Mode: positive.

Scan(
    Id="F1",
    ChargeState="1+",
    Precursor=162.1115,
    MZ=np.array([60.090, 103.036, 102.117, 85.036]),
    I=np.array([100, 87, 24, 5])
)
Tentative composition C7H16NO3+. This scan alone may not settle the call. Much of the strong signal is not assigned to this ion. Elutes at 2.1 min.

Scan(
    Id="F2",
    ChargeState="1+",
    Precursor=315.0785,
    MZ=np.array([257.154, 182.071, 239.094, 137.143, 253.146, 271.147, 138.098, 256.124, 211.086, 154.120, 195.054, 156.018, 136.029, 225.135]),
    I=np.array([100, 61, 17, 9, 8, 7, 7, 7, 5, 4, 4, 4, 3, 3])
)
Tentative composition C10H16N2NaO8+. This scan alone may not settle the call. Much of the strong signal is not assigned to this ion. Elutes at 2.1 min.

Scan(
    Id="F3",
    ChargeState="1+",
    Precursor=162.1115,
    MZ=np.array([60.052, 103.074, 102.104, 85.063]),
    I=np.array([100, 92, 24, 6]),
    annotation=["", "C5H11O2+ loss of C2H5NO", "", "C5H9O+ loss of C2H7NO2"]
)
Tentative composition C7H16NO3+. This scan alone may not settle the call. Estimated probability 0.71. Elutes at 2.1 min.

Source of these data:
Organism or sample type: Homo sapiens
Acquired on: LTQ Orbitrap Velos (Thermo Scientific)
Material: maternal plasma
Title: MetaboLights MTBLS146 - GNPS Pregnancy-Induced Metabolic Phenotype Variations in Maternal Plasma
Keywords: Homo sapiens
